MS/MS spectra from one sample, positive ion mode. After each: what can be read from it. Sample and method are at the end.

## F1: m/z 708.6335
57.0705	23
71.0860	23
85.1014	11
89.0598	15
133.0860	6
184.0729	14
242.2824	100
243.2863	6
Fragments with one fitting formula: 133.0860 C6H13O3+, 89.0598 C4H9O2+, 85.1014 C6H13+, 71.0860 C5H11+, 57.0705 C4H9+. No confident formula. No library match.

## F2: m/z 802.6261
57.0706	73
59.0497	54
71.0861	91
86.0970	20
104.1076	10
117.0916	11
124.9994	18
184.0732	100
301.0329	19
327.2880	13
Fragments with one fitting formula: 117.0916 C6H13O2+, 104.1076 C5H14NO+, 86.0970 C5H12N+, 71.0861 C5H11+, 59.0497 C3H7O+, 57.0706 C4H9+. No confident formula. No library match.

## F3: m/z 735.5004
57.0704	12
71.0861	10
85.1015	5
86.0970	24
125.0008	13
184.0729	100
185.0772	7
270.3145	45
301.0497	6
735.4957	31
Fragments with one fitting formula: 86.0970 C5H12N+, 85.1015 C6H13+, 71.0861 C5H11+, 57.0704 C4H9+. No confident formula. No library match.

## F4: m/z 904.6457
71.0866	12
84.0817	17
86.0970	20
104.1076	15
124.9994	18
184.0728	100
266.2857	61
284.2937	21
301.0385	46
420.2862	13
Fragments with one fitting formula: 104.1076 C5H14NO+, 86.0970 C5H12N+. No confident formula. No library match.

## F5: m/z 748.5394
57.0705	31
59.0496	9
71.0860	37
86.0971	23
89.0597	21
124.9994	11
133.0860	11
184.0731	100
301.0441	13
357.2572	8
Fragments with one fitting formula: 133.0860 C6H13O3+, 89.0597 C4H9O2+, 86.0971 C5H12N+, 71.0860 C5H11+, 59.0496 C3H7O+, 57.0705 C4H9+. No confident formula. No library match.

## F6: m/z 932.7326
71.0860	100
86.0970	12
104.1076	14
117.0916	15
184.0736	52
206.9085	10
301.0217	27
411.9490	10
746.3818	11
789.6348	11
Fragments with one fitting formula: 117.0916 C6H13O2+, 104.1076 C5H14NO+, 86.0970 C5H12N+, 71.0860 C5H11+. No confident formula. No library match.

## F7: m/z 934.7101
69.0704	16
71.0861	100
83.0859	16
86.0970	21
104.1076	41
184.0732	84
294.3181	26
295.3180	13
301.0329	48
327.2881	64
Fragments with one fitting formula: 104.1076 C5H14NO+, 86.0970 C5H12N+, 83.0859 C6H11+, 71.0861 C5H11+, 69.0704 C5H9+. No confident formula. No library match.

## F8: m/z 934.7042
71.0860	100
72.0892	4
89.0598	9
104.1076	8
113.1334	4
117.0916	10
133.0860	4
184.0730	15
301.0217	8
Fragments with one fitting formula: 117.0916 C6H13O2+, 104.1076 C5H14NO+, 89.0598 C4H9O2+, 71.0860 C5H11+. No confident formula. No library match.

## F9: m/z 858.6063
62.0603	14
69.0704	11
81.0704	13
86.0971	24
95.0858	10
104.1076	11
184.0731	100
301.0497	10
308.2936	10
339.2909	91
Fragments with one fitting formula: 104.1076 C5H14NO+, 95.0858 C7H11+, 86.0971 C5H12N+, 81.0704 C6H9+, 69.0704 C5H9+, 62.0603 C2H8NO+. No confident formula. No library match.

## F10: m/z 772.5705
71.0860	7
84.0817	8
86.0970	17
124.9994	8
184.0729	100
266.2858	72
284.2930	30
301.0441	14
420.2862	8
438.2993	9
Fragments with one fitting formula: 86.0970 C5H12N+, 71.0860 C5H11+. No confident formula. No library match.

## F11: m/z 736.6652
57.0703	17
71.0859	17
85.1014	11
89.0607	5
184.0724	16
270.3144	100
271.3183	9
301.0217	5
Fragments with one fitting formula: 85.1014 C6H13+, 71.0859 C5H11+, 57.0703 C4H9+. No confident formula. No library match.

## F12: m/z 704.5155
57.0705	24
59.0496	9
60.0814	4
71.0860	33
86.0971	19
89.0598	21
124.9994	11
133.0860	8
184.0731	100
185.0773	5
Fragments with one fitting formula: 133.0860 C6H13O3+, 89.0598 C4H9O2+, 86.0971 C5H12N+, 71.0860 C5H11+, 59.0496 C3H7O+, 57.0705 C4H9+. No confident formula. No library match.

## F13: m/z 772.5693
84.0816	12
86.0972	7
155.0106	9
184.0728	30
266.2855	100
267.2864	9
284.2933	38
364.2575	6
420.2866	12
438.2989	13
Fragments with one fitting formula: 86.0972 C5H12N+, 84.0816 C5H10N+. No confident formula. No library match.

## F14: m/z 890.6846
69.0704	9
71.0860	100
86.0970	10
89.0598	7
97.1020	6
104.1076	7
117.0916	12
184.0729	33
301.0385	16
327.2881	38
Fragments with one fitting formula: 117.0916 C6H13O2+, 104.1076 C5H14NO+, 97.1020 C7H13+, 89.0598 C4H9O2+, 86.0970 C5H12N+, 71.0860 C5H11+, 69.0704 C5H9+. No confident formula. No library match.

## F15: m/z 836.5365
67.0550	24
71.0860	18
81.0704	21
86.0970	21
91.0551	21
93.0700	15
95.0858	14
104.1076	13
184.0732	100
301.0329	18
Fragments with one fitting formula: 104.1076 C5H14NO+, 95.0858 C7H11+, 93.0700 C7H9+, 91.0551 C7H7+, 86.0970 C5H12N+, 81.0704 C6H9+, 71.0860 C5H11+, 67.0550 C5H7+. No confident formula. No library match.

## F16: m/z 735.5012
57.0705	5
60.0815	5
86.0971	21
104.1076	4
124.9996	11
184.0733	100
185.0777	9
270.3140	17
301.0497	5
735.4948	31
Fragments with one fitting formula: 86.0971 C5H12N+, 57.0705 C4H9+. No confident formula. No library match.

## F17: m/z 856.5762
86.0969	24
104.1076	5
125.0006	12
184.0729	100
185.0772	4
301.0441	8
Fragments with one fitting formula: 104.1076 C5H14NO+, 86.0969 C5H12N+. No confident formula. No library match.

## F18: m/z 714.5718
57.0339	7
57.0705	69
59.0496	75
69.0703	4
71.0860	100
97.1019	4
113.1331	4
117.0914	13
C37H80NO11+; most likely C37H76O11 as [M+NH4]+. No structure assigned. Likely class: Organooxygen compounds.
Peak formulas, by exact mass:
  57.0339 C3H5O+
  57.0705 C4H9+
  59.0496 C3H7O+
  69.0703 C5H9+
  71.0860 C5H11+
  97.1019 C7H13+
  113.1331 C8H17+
  117.0914 C6H13O2+

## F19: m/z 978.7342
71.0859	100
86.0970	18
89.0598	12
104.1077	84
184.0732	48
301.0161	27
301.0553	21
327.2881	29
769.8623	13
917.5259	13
Fragments with one fitting formula: 104.1077 C5H14NO+, 89.0598 C4H9O2+, 86.0970 C5H12N+, 71.0859 C5H11+. No confident formula. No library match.

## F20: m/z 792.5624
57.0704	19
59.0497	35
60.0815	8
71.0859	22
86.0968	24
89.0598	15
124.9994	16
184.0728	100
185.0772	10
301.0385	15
Fragments with one fitting formula: 89.0598 C4H9O2+, 86.0968 C5H12N+, 71.0859 C5H11+, 60.0815 C3H10N+, 59.0497 C3H7O+, 57.0704 C4H9+. No confident formula. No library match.

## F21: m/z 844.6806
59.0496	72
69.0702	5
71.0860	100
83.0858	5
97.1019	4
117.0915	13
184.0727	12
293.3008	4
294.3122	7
Fragments with one fitting formula: 117.0915 C6H13O2+, 71.0860 C5H11+, 69.0702 C5H9+, 59.0496 C3H7O+. No confident formula. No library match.

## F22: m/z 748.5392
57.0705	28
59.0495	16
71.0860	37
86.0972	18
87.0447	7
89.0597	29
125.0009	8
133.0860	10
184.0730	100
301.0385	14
Fragments with one fitting formula: 133.0860 C6H13O3+, 89.0597 C4H9O2+, 87.0447 C4H7O2+, 86.0972 C5H12N+, 71.0860 C5H11+, 59.0495 C3H7O+, 57.0705 C4H9+. No confident formula. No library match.

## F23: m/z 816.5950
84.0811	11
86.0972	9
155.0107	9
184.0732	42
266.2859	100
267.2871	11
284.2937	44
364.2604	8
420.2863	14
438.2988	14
Fragments with one fitting formula: 86.0972 C5H12N+, 84.0811 C5H10N+. No confident formula. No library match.

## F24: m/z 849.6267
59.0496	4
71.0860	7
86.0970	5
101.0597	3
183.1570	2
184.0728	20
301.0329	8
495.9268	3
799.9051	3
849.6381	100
Fragments with one fitting formula: 101.0597 C5H9O2+, 86.0970 C5H12N+, 71.0860 C5H11+, 59.0496 C3H7O+. No confident formula. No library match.

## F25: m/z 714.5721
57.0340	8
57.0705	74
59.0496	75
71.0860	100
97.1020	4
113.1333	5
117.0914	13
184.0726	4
C37H80NO11+; most likely C37H76O11 as [M+NH4]+. No structure assigned. Likely class: Organooxygen compounds.
Peak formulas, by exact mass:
  57.0340 C3H5O+
  57.0705 C4H9+
  59.0496 C3H7O+
  71.0860 C5H11+
  97.1020 C7H13+
  113.1333 C8H17+
  117.0914 C6H13O2+

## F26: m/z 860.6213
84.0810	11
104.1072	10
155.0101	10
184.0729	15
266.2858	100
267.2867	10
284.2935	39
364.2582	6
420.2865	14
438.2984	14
Fragments with one fitting formula: 104.1072 C5H14NO+, 84.0810 C5H10N+. No confident formula. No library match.

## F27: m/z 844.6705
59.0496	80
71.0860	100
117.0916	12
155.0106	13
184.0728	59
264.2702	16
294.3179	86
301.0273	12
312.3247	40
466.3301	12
Fragments with one fitting formula: 117.0916 C6H13O2+, 71.0860 C5H11+, 59.0496 C3H7O+. No confident formula. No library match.

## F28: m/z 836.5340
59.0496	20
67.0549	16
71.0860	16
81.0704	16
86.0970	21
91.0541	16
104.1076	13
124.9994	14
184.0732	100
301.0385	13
Fragments with one fitting formula: 104.1076 C5H14NO+, 91.0541 C7H7+, 86.0970 C5H12N+, 81.0704 C6H9+, 71.0860 C5H11+, 67.0549 C5H7+, 59.0496 C3H7O+. No confident formula. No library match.

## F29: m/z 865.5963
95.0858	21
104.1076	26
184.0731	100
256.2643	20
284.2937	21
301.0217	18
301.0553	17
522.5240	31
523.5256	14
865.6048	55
Fragments with one fitting formula: 104.1076 C5H14NO+, 95.0858 C7H11+. No confident formula. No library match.

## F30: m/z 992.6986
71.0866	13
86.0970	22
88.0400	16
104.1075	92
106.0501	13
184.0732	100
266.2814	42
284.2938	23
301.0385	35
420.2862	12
Fragments with one fitting formula: 106.0501 C3H8NO3+, 104.1075 C5H14NO+, 88.0400 C3H6NO2+, 86.0970 C5H12N+. No confident formula. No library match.

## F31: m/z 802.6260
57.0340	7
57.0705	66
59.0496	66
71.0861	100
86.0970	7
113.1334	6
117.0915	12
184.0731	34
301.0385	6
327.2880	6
Fragments with one fitting formula: 117.0915 C6H13O2+, 113.1334 C8H17+, 86.0970 C5H12N+, 71.0861 C5H11+, 59.0496 C3H7O+, 57.0705 C4H9+, 57.0340 C3H5O+. No confident formula. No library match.

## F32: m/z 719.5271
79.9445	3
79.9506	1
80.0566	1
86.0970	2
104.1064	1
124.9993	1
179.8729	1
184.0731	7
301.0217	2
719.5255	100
Fragments with one fitting formula: 104.1064 C5H14NO+, 86.0970 C5H12N+. No confident formula. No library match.

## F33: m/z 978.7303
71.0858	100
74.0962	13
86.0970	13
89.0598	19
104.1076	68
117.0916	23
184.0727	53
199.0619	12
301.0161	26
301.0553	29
Fragments with one fitting formula: 117.0916 C6H13O2+, 104.1076 C5H14NO+, 89.0598 C4H9O2+, 86.0970 C5H12N+, 74.0962 C4H12N+, 71.0858 C5H11+. No confident formula. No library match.

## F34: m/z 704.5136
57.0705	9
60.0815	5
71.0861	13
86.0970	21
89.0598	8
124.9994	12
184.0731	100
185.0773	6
Fragments with one fitting formula: 89.0598 C4H9O2+, 86.0970 C5H12N+, 71.0861 C5H11+, 57.0705 C4H9+. No confident formula. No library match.

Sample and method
Organism listed for the study: Rattus norvegicus
Mass spectrometer: Thermo Q Exactive HF-X Orbitrap
Sample metadata: method: positive ion mode, reversed phase HSS T3; chromatography: Reversed phase; ACQUITY UPLC HSS T3 (100 x 2.1mm,1.8um); material: Rat H9C2 cell line
Title: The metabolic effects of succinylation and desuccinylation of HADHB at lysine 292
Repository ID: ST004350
